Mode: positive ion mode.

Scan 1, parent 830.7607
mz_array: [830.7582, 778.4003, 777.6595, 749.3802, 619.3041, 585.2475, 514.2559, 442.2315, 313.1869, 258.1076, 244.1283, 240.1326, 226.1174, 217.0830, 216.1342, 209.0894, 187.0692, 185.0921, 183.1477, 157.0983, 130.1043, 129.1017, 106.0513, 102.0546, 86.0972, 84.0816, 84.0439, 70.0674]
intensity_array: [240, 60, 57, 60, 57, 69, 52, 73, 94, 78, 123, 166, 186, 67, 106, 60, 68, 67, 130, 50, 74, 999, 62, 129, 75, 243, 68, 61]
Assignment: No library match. No confident formula. By mass alone: 102.0546 C4H8NO2+, 86.0972 C5H12N+, 84.0816 C5H10N+, 84.0439 C4H6NO+. Observed at 2.9 min.

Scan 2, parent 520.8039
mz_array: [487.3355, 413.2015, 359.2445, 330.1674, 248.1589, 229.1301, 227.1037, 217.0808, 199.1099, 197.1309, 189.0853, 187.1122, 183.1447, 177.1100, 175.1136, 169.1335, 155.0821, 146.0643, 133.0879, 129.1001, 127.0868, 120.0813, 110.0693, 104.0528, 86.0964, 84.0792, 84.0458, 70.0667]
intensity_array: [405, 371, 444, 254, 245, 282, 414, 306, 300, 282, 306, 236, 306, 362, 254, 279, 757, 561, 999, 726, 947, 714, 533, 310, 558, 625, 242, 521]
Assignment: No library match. No confident formula. By mass alone: 127.0868 C6H11N2O+, 120.0813 C8H10N+, 86.0964 C5H12N+. Observed at 3.2 min.

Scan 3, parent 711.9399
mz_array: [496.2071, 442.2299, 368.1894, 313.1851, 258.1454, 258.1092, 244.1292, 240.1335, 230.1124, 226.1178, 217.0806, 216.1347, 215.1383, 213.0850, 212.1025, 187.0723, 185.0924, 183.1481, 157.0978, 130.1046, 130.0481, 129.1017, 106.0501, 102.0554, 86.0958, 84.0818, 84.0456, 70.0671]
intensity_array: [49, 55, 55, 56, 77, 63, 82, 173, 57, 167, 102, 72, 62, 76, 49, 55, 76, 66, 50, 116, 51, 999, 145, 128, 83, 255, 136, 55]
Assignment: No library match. No confident formula. By mass alone: 106.0501 C3H8NO3+, 102.0554 C4H8NO2+, 86.0958 C5H12N+. Observed at 2.9 min.

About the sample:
Organism: Mus musculus
Acquired on: impact
Study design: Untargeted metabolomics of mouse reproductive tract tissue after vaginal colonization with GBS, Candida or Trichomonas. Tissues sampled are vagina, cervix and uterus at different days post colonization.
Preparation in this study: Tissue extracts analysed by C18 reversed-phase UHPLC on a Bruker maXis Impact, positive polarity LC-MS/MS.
Material: vagina
Method: C18 RP-UHPLC positive maXis Impact
Accession: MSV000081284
